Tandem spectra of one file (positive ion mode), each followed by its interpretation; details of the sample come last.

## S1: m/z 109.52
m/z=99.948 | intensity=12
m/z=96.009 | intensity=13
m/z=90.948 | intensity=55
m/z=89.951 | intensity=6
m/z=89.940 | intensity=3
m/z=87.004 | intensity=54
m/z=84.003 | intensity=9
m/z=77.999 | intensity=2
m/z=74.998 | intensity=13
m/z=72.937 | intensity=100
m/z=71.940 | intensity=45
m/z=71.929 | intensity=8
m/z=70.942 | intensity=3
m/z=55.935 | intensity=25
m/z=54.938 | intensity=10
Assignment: Reads as inorganic or metal-containing ion. (p = 0.80). It comes off at 2023 s.

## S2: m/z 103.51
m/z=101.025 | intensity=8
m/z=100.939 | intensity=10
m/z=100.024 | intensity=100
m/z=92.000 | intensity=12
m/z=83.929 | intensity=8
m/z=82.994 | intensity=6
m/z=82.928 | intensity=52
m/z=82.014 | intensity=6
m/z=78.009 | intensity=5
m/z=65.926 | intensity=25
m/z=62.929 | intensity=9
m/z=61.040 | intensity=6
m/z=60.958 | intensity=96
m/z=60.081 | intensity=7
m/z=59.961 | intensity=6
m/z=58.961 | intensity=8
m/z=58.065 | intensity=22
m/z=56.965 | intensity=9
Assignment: Unassigned. It comes off at 2027 s.

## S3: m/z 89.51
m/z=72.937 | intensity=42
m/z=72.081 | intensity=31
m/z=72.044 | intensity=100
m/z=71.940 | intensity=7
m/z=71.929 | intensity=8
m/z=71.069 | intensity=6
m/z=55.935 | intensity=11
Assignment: Unassigned. It comes off at 2027 s.

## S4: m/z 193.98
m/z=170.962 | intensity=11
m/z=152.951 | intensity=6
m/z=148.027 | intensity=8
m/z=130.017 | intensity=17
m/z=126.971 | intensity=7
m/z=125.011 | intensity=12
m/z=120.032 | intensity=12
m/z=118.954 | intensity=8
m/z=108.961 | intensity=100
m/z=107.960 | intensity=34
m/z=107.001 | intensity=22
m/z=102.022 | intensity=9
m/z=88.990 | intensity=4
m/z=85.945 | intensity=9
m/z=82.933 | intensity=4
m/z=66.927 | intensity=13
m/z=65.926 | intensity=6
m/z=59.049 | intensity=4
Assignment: Reads as inorganic or metal-containing ion. (p = 0.80). It comes off at 2031 s.

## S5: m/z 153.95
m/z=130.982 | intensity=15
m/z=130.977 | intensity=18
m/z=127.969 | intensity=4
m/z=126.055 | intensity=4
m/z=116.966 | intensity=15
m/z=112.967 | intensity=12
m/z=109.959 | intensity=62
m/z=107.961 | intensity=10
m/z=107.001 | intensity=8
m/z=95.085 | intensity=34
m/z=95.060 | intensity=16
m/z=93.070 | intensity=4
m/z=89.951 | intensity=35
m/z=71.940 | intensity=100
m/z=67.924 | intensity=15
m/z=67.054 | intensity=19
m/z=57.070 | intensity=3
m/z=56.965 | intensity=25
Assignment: Reads as inorganic or metal-containing ion. (p = 0.80). It comes off at 2031 s.

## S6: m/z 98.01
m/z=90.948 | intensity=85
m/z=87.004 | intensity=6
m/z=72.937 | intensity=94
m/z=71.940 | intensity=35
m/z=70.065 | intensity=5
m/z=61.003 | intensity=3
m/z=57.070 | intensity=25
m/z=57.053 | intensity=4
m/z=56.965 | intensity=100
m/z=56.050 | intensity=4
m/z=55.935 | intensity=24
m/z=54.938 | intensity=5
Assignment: Reads as inorganic or metal-containing ion. (p = 0.80). It comes off at 2031 s.

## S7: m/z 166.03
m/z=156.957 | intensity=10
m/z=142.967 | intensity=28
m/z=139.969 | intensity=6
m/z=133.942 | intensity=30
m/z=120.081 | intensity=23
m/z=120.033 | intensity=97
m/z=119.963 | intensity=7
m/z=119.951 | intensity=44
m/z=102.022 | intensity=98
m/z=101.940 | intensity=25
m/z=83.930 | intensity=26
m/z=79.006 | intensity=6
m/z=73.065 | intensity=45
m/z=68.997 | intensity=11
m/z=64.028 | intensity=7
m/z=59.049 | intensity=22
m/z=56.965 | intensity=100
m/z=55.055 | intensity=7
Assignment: Reads as calcium adduct ion (CaC7H10O2+). (p = 0.56). It comes off at 2035 s.

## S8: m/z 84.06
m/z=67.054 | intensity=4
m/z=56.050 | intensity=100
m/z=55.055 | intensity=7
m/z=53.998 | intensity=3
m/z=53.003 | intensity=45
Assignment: No annotation. It comes off at 2022 s.

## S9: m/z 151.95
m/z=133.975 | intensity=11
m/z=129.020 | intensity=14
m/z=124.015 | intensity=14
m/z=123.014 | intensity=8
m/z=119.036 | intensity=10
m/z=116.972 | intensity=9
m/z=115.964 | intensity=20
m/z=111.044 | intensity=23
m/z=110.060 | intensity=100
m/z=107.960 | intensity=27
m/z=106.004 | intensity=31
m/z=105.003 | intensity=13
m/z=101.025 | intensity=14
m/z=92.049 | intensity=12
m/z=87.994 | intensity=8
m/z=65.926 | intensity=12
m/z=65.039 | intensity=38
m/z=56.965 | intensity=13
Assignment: Not annotated. It comes off at 2028 s.

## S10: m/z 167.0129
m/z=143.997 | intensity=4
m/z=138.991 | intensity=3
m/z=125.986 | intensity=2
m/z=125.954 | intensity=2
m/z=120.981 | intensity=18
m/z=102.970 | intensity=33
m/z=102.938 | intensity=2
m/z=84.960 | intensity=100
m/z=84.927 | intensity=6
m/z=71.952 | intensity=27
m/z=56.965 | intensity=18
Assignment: Reads as calcium adduct ion (CaC5H7N2O2+). (p = 0.75). It comes off at 2018 s.

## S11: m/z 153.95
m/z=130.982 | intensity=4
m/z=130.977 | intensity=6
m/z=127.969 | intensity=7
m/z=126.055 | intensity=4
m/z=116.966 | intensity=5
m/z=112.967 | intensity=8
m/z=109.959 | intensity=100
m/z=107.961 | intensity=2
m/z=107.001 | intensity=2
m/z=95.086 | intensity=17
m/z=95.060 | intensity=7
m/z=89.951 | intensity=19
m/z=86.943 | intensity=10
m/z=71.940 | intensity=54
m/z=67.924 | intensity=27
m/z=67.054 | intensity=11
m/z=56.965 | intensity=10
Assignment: Reads as inorganic or metal-containing ion. (p = 0.80). It comes off at 2018 s.

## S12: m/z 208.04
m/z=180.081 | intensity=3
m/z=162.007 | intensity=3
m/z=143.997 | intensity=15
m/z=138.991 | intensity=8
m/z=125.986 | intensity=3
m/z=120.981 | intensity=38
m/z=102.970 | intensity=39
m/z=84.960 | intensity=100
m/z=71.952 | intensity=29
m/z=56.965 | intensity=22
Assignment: Reads as inorganic or metal-containing ion. (p = 0.80). It comes off at 2032 s.

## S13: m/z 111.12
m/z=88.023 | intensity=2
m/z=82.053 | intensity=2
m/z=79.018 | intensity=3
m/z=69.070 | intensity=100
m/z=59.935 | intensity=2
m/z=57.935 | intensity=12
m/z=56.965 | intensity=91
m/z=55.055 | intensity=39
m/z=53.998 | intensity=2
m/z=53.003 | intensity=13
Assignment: Unknown. It comes off at 2020 s.

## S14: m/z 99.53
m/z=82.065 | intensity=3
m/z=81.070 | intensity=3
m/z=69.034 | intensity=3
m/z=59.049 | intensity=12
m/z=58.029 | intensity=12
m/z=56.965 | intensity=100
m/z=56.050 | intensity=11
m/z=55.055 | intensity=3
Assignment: Unknown. It comes off at 2020 s.

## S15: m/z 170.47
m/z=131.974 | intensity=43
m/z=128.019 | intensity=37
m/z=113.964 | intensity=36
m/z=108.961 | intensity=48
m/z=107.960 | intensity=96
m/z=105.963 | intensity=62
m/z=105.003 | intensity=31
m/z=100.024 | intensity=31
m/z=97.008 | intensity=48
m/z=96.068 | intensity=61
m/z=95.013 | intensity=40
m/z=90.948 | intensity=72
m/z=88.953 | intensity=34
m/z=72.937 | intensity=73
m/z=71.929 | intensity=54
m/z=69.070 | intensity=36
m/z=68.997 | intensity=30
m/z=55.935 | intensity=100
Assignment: Unknown. It comes off at 2019 s.

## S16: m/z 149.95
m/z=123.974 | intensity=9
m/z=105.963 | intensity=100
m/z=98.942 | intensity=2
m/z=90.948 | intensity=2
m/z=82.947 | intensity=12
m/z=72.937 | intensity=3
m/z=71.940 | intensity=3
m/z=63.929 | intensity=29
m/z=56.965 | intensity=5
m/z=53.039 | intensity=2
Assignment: Reads as inorganic or metal-containing ion. (p = 0.80). It comes off at 2025 s.

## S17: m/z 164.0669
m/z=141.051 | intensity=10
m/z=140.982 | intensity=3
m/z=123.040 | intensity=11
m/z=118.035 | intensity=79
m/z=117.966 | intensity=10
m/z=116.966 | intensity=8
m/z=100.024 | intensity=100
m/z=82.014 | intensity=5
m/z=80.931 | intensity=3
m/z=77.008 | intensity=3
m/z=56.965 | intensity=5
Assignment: Reads as magnesium adduct ion (MgC6H10N3O+). (p = 0.56). It comes off at 2026 s.

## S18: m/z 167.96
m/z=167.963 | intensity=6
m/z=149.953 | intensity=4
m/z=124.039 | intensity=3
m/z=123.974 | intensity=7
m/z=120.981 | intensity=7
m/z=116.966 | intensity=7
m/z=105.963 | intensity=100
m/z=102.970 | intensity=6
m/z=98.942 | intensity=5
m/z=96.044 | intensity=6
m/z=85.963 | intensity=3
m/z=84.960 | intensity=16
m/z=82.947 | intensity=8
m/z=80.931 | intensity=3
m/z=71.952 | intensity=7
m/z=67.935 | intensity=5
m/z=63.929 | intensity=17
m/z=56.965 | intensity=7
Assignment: Reads as inorganic or metal-containing ion. (p = 0.80). It comes off at 2020 s.

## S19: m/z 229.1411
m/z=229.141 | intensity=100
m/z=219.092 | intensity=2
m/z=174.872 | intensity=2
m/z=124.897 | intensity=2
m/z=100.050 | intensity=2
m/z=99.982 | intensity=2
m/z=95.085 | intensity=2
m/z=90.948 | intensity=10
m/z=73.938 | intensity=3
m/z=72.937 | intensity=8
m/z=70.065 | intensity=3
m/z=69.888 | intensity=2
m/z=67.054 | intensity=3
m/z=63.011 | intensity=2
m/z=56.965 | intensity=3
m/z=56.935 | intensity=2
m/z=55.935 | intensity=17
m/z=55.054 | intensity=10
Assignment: Fragments with one fitting formula: 100.050 C3H6N3O+, 70.065 C4H8N+. Commonly read as 70.065 (proline immonium), though other structures fit. It comes off at 2026 s.

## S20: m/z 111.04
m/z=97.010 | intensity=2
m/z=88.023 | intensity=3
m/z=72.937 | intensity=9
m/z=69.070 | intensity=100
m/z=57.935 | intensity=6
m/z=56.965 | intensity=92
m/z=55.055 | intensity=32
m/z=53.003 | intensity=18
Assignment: Fragments with one fitting formula: 55.055 C4H7+. It comes off at 2023 s.

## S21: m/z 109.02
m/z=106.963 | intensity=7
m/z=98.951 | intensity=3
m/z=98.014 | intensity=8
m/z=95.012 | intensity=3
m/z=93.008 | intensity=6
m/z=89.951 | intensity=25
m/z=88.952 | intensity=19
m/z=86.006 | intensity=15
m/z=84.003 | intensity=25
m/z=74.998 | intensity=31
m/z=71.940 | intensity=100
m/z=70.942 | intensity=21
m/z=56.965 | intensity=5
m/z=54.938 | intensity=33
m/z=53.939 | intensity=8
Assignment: Reads as inorganic or metal-containing ion. (p = 0.80). It comes off at 2030 s.

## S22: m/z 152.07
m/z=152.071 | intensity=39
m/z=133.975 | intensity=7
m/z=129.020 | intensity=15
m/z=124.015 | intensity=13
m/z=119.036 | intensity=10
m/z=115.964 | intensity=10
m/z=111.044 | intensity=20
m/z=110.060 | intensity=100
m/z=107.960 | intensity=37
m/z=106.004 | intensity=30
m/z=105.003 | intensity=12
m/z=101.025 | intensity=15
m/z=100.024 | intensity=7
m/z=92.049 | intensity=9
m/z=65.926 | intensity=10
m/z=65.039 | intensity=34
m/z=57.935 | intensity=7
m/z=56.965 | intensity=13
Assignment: Fragments with one fitting formula: 111.044 C6H7O2+, 110.060 C6H8NO+, 92.049 C6H6N+, 65.039 C5H5+. It comes off at 2024 s.

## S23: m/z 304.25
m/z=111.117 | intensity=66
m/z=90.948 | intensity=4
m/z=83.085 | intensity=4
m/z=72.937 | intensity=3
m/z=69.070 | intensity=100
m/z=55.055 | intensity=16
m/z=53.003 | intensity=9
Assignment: Fragments with one fitting formula: 111.117 C8H15+, 69.070 C5H9+, 55.055 C4H7+. It comes off at 2026 s.

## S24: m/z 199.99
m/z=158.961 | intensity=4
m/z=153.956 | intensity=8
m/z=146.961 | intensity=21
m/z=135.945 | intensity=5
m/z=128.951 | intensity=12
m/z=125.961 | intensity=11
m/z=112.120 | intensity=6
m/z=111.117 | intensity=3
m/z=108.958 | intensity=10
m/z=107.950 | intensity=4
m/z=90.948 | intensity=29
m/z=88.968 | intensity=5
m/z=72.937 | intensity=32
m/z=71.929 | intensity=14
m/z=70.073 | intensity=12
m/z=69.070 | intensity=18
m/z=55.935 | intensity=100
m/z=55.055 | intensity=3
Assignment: Reads as inorganic or metal-containing ion. (p = 0.80). It comes off at 2026 s.

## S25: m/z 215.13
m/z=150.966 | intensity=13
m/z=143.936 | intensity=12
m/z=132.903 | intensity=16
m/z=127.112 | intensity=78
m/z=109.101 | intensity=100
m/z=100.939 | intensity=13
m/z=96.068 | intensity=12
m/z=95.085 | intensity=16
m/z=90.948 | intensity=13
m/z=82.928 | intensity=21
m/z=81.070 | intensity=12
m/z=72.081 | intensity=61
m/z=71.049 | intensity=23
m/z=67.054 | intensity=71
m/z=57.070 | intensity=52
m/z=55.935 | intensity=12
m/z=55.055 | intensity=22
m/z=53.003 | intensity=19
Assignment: Fragments with one fitting formula: 109.101 C8H13+, 95.085 C7H11+, 81.070 C6H9+, 72.081 C4H10N+, 67.054 C5H7+, 57.070 C4H9+, 55.055 C4H7+. It comes off at 2035 s.

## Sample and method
Instrument: Q Exactive
Material: metabolite standard mixture 2 (amino acids, organic acids, sugars, lactones, carnitine, choline)
Run type: standard
Method: MS/MS fragmentation, positive mode
Title: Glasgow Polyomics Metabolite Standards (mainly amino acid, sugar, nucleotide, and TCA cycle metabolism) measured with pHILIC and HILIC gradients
